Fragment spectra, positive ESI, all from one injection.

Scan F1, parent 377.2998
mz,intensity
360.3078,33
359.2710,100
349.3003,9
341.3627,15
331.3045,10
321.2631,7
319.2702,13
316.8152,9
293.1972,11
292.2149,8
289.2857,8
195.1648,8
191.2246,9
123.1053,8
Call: Tentative composition C20H37N6O+. This scan alone may not settle the call. tR 2004 s.

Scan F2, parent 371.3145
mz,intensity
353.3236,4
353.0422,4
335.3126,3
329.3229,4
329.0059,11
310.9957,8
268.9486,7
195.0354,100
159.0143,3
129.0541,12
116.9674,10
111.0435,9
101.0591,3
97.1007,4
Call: Tentative composition C22H43O4+. This scan alone may not settle the call. Much of the strong signal is not assigned to this ion. tR 2005 s.

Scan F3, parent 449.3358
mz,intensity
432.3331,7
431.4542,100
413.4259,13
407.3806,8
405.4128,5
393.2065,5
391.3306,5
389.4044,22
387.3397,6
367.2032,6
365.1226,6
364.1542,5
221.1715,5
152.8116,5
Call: Tentative composition C26H45N2O4+. This scan alone may not settle the call. Much of the strong signal is not assigned to this ion. tR 2007 s.

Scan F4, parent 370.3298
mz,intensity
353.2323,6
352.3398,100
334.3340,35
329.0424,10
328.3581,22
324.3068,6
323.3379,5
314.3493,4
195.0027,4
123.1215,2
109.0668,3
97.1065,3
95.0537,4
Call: The ion is C22H44NO3+. This scan alone may not settle the call. Much of the strong signal is not assigned to this ion. tR 2009 s.

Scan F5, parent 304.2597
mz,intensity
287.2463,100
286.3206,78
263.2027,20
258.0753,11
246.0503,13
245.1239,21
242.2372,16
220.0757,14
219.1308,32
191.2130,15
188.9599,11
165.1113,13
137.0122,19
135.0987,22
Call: The ion is C18H35NNaO+. Another ion of the same compound would help confirm this. Much of the strong signal is not assigned to this ion. tR 2013 s.

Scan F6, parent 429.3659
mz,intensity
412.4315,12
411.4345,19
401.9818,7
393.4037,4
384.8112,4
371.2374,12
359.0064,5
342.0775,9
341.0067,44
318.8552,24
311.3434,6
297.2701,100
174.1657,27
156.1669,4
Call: Reads as siloxane background ion. This scan alone may not settle the call. (p = 0.93). tR 2019 s.

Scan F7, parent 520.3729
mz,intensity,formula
504.1021,4,
503.3107,12,
502.3645,100,C27H53NO5P+ loss of H2O
477.3173,3,
366.3506,32,
348.3539,4,
Call: Probably LPC O-19:2, C27H54NO6P, as [M+H]+. This scan alone may not settle the call. (p = 0.75). tR 2022 s.

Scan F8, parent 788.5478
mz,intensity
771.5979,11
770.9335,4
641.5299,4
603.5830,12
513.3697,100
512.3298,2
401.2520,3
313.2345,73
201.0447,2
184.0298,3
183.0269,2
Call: Tentative composition C42H78NO12+. This scan alone may not settle the call. tR 2029 s.

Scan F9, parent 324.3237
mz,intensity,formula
324.3248,100,precursor
307.2985,20,C21H39O+ loss of NH3
289.2879,16,C21H37+ loss of H2O + NH3
170.1533,3,C10H20NO+
163.1475,3,C12H19+
156.1376,3,C9H18NO+
149.1319,3,C11H17+
135.1163,4,C10H15+
128.1066,4,C7H14NO+
114.0909,3,C6H12NO+
111.1163,4,C8H15+
109.1006,3,C8H13+
97.1006,5,C7H13+
95.0849,3,C7H11+
Call: C21H42NO+; most likely C21H41NO as [M+H]+. No structure assigned. Class: Fatty Acyls. (p = 0.94). tR 2029 s.

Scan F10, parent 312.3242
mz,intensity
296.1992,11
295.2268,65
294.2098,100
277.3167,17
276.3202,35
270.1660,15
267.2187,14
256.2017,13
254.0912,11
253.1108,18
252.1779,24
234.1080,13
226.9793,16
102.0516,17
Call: The ion is C20H42NO+. This scan alone may not settle the call. tR 2033 s.

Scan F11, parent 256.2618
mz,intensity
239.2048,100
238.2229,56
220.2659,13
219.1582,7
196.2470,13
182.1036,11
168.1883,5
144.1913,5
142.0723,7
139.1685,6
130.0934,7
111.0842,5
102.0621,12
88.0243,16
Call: Tentative composition C16H34NO+. Much of the strong signal is not assigned to this ion. tR 2043 s.

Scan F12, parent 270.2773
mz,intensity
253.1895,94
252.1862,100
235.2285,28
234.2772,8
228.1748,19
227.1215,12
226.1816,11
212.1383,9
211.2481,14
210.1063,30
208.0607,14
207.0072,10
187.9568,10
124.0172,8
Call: Tentative composition C17H36NO+. This scan alone may not settle the call. Much of the strong signal is not assigned to this ion. tR 2047 s.

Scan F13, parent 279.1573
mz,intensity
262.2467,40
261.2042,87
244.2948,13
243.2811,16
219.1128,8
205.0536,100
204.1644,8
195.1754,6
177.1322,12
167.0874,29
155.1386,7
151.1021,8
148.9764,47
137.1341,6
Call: The ion is C16H23O4+. This scan alone may not settle the call. Much of the strong signal is not assigned to this ion. tR 2048 s.

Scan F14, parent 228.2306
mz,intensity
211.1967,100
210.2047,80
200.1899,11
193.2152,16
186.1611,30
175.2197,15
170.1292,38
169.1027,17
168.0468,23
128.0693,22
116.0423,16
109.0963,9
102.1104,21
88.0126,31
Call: Tentative composition C14H30NO+. This scan alone may not settle the call. Much of the strong signal is not assigned to this ion. tR 2051 s.

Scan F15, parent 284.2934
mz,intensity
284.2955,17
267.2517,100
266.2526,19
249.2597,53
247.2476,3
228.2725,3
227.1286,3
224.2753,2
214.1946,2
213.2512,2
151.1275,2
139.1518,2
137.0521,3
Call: Tentative composition C18H38NO+. This scan alone may not settle the call. Much of the strong signal is not assigned to this ion. tR 2055 s.

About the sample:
Organism: Homo sapiens
Mass spectrometer: LTQ Orbitrap Velos
Preparation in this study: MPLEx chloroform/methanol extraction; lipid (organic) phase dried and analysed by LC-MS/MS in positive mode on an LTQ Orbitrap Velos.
Treatment: MERS-CoV delta35 mutant infection
Time: 12 hours
Material: Calu-3 2B4 cells
Method: lipidomics, positive mode
Study: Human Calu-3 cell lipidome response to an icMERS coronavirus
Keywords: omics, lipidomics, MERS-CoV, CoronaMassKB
